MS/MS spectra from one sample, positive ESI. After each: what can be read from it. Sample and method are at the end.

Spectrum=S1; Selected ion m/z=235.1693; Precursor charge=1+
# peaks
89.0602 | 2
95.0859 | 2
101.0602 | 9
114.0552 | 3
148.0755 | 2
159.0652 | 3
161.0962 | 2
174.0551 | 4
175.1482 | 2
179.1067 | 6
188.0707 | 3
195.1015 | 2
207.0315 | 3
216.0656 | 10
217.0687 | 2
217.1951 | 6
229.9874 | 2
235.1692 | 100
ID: Ion formula C15H23O2+; adduct and structure open. This scan alone may not settle the call. RT 23.9 min.

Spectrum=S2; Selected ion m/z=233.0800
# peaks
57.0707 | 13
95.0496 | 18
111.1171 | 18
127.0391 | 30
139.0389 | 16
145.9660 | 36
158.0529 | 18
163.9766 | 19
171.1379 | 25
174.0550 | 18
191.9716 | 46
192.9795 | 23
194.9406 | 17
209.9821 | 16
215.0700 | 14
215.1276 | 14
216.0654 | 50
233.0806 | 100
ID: Ion formula C13H13O4+; adduct and structure open. Much of the strong signal is not assigned to this ion. RT 23.9 min.

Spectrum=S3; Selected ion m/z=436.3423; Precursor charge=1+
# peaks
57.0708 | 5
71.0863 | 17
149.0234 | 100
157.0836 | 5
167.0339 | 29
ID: C26H46NO4+; most likely C26H42O4 as [M+NH4]+. No structure assigned. Class: Benzene and substituted derivatives. Confidence 0.93. RT 24.0 min.
Chance of each structure for C26H42O4 [M+NH4]+: Dinonyl phthalate, CCCCCCCCCOC(=O)c1ccccc1C(=O)OCCCCCCCCC (11%); Octyl decyl phthalate, CCCCCCCCCCOC(=O)c1ccccc1C(=O)OCCCCCCCC (5%); 1-O-heptyl 2-O-undecyl benzene-1,2-dicarboxylate, CCCCCCCCCCCOC(=O)c1ccccc1C(=O)OCCCCCCC (4%); bis(2-ethylheptyl) benzene-1,2-dicarboxylate, CCCCCC(CC)COC(=O)c1ccccc1C(=O)OCC(CC)CCCCC (3%); something else (77%)
Peak assignments: 57.0708: C4H9+; 71.0863: C5H11+; 149.0234: C8H5O3+; 167.0339: C8H7O4+

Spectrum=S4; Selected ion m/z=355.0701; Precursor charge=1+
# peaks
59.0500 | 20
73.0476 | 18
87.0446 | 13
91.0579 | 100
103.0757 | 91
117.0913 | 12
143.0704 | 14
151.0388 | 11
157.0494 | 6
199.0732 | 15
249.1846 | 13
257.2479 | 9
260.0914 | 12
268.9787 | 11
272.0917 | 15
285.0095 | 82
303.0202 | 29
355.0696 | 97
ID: By mass alone: 117.0913 C6H13O2+, 103.0757 C5H11O2+, 87.0446 C4H7O2+, 59.0500 C3H7O+. RT 24.0 min.

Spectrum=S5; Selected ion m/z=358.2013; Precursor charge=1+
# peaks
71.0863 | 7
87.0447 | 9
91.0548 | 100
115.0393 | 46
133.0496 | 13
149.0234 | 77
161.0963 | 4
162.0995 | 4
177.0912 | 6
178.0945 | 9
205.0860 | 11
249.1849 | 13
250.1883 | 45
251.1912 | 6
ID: C21H28NO4+; most likely C21H24O4 as [M+NH4]+. No structure assigned. Confidence 0.86. RT 24.2 min.
Peak assignments: 71.0863: C5H11+; 87.0447: C4H7O2+; 91.0548: C7H7+; 115.0393: C5H7O3+; 133.0496: C5H9O4+; 149.0234: C8H5O3+; 161.0963: C11H13O+; 177.0912: C11H13O2+; 205.0860: C12H13O3+; 249.1849: C16H25O2+

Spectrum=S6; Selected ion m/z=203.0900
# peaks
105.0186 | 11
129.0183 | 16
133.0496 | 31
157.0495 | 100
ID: Neutral losses: C2H6O to 157.0495. By mass alone: 105.0186 C3H5O4+. RT 24.3 min.

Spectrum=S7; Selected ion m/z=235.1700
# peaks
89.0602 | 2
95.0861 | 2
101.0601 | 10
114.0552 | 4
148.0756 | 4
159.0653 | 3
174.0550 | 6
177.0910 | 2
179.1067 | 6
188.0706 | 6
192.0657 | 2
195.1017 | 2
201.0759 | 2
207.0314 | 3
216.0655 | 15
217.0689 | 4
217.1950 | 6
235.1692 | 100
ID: Ion formula probably C15H23O2+. This scan alone may not settle the call. RT 24.4 min.

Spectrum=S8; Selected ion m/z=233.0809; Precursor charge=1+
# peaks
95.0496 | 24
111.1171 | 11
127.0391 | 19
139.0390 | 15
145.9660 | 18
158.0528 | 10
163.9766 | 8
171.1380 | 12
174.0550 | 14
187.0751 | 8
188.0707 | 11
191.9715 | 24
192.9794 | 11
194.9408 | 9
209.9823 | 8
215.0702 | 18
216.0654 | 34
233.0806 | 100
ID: Ion formula C13H13O4+; adduct and structure open. RT 24.4 min.

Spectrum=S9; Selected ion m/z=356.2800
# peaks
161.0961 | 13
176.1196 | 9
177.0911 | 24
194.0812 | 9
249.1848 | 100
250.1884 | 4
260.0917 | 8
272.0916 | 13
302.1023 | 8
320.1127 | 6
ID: C20H38NO4+; most likely C20H34O4 as [M+NH4]+. No structure assigned. Much of the strong signal is not assigned to this ion. RT 24.5 min.

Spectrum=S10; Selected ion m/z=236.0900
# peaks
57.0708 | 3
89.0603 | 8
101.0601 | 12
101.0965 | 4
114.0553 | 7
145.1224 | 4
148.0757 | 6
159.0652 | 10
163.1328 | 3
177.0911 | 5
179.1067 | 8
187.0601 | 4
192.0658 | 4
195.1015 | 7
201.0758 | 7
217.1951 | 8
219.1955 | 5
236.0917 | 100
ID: By mass alone: 114.0553 C5H8NO2+, 101.0965 C6H13O+, 101.0601 C5H9O2+, 89.0603 C4H9O2+, 57.0708 C4H9+. RT 24.5 min.

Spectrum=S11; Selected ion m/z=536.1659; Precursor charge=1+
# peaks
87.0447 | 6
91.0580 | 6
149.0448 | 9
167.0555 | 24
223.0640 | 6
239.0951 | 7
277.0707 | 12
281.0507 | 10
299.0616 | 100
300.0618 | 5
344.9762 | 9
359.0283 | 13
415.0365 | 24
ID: Reads as siloxane background ion. Confidence 0.95. RT 24.6 min.

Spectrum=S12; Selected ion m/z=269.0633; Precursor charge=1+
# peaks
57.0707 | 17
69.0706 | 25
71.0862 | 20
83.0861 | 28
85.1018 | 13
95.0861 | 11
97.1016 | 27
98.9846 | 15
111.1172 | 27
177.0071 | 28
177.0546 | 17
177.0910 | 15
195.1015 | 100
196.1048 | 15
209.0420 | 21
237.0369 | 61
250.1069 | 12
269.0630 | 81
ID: Likely calcium adduct ion: CaC10H17N2O2S+. Confidence 0.52. RT 24.6 min.

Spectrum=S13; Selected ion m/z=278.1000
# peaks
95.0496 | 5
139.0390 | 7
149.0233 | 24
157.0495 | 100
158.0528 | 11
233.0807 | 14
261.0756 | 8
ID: Candidate ion formulas, none certain: C12H17NNaO5+ 0.10. RT 24.7 min.

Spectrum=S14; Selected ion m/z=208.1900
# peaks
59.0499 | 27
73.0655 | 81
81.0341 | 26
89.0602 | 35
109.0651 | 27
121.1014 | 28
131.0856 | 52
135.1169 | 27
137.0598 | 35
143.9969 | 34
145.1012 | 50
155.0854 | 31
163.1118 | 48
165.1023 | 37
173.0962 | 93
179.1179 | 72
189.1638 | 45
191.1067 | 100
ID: Ion formula probably C10H26NO3+. This scan alone may not settle the call. RT 24.7 min.

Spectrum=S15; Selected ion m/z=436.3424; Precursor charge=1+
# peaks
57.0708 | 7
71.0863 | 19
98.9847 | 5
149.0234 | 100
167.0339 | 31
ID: C26H46NO4+; most likely C26H42O4 as [M+NH4]+. No structure assigned. Confidence 0.93. RT 24.7 min.
Chance of each structure for C26H42O4 [M+NH4]+: Dinonyl phthalate, CCCCCCCCCOC(=O)c1ccccc1C(=O)OCCCCCCCCC (11%); Octyl decyl phthalate, CCCCCCCCCCOC(=O)c1ccccc1C(=O)OCCCCCCCC (5%); 1-O-heptyl 2-O-undecyl benzene-1,2-dicarboxylate, CCCCCCCCCCCOC(=O)c1ccccc1C(=O)OCCCCCCC (4%); bis(2-ethylheptyl) benzene-1,2-dicarboxylate, CCCCCC(CC)COC(=O)c1ccccc1C(=O)OCC(CC)CCCCC (3%); something else (77%)
Peak assignments: 57.0708: C4H9+; 71.0863: C5H11+; 149.0234: C8H5O3+; 167.0339: C8H7O4+

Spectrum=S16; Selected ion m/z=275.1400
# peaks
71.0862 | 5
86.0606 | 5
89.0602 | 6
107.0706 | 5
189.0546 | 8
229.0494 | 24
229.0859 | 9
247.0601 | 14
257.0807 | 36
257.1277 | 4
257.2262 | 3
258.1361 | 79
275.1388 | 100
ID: Likely calcium adduct ion: CaC9H23N4O3+. Confidence 0.54. RT 24.8 min.

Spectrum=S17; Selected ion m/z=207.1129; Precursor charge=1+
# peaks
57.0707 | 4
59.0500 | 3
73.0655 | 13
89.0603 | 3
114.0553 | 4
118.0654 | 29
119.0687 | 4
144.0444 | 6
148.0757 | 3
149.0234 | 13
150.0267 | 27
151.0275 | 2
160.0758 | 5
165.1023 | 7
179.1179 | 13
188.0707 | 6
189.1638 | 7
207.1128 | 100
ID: Ion formula probably C11H15N2O2+. Confidence 0.82. RT 24.8 min.
Peak assignments: 57.0707: C4H9+; 59.0500: C3H7O+; 73.0655: C4H9O+; 114.0553: C5H8NO2+; 118.0654: C8H8N+; 144.0444: C9H6NO+; 148.0757: C9H10NO+; 160.0758: C10H10NO+; 165.1023: C9H13N2O+; 179.1179: C10H15N2O+; 207.1128: C11H15N2O2+ precursor

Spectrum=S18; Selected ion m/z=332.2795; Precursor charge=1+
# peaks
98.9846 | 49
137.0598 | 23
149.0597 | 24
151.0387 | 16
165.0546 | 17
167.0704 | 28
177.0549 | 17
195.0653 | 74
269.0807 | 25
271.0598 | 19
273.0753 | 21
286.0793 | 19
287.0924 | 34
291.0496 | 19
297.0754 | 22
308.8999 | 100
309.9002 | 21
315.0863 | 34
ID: Ion formula probably C18H38NO4+. The call may need more than this one scan. Much of the strong signal is not assigned to this ion. RT 24.8 min.

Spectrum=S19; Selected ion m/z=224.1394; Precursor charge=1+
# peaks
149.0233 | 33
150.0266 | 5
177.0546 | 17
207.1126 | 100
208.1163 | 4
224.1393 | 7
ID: Ion formula probably C11H18N3O2+. Another ion of the same compound would help confirm this. Confidence 0.75. RT 24.9 min.
Peak assignments: 207.1126: C11H15N2O2+; 224.1393: C11H18N3O2+ precursor

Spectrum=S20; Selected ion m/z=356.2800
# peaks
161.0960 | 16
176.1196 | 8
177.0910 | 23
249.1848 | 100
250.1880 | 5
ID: C20H38NO4+; most likely C20H34O4 as [M+NH4]+. No structure assigned. Much of the strong signal is not assigned to this ion. RT 25.0 min.

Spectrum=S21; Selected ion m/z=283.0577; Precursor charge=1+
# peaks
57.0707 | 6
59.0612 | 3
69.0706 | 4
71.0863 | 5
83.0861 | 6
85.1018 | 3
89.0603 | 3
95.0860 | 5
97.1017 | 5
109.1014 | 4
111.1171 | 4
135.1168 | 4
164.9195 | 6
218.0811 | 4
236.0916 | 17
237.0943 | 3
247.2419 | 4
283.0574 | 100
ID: By mass alone: 97.1017 C7H13+, 95.0860 C7H11+, 89.0603 C4H9O2+, 85.1018 C6H13+, 83.0861 C6H11+, 71.0863 C5H11+, 69.0706 C5H9+, 59.0612 C2H7N2+, 57.0707 C4H9+. RT 25.0 min.

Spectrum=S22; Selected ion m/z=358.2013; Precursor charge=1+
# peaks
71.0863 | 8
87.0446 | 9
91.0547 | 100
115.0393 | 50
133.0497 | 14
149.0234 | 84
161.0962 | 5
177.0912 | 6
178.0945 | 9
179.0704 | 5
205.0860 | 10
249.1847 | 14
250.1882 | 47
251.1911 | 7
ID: C21H28NO4+; most likely C21H24O4 as [M+NH4]+. No structure assigned. Confidence 0.86. RT 25.0 min.
Peak assignments: 71.0863: C5H11+; 87.0446: C4H7O2+; 91.0547: C7H7+; 115.0393: C5H7O3+; 133.0497: C5H9O4+; 149.0234: C8H5O3+; 161.0962: C11H13O+; 177.0912: C11H13O2+; 179.0704: C10H11O3+; 205.0860: C12H13O3+; 249.1847: C16H25O2+

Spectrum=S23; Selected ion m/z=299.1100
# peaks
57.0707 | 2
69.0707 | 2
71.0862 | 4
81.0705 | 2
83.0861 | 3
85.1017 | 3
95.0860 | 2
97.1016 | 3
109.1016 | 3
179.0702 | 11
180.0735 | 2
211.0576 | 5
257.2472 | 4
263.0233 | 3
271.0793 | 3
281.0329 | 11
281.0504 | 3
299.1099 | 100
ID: Ion formula C12H20NaO7+; adduct and structure open. Confidence 0.94. RT 25.0 min.
Peak assignments: 57.0707: C4H9+; 69.0707: C5H9+; 71.0862: C5H11+; 81.0705: C6H9+; 83.0861: C6H11+; 85.1017: C6H13+; 95.0860: C7H11+; 97.1016: C7H13+; 109.1016: C8H13+; 179.0702: C10H11O3+; 211.0576: C8H12NaO5+; 271.0793: C10H16NaO7+; 299.1099: C12H20NaO7+ precursor

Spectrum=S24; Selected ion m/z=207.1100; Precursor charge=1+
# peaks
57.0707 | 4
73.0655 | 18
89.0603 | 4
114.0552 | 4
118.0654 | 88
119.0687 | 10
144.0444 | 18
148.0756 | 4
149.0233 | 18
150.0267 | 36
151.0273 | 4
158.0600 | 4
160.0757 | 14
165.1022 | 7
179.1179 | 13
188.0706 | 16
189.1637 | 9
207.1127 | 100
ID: By mass alone: 73.0655 C4H9O+. RT 25.1 min.

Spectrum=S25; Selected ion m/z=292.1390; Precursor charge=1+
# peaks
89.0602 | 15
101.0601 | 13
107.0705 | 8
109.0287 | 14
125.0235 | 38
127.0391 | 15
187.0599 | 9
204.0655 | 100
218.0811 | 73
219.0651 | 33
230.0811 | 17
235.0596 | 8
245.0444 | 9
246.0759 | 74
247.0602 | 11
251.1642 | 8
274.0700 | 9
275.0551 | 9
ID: Ion formula probably C12H22NO7+. RT 25.1 min.

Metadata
Species: Aspergillus nidulans
Instrument: Q Exactive
Preparation in this study: Organic solvent extracts of fungal cultures analysed by LC-MS/MS on a Q Exactive.
Sample: genotype: rpdA knockdown; strain: FGSC A4; extract: organic solvent extract
Study: Effect of HDAC inhibition on metabolome of Aspergillus nidulans and discovery of many aspercryptins
Keywords: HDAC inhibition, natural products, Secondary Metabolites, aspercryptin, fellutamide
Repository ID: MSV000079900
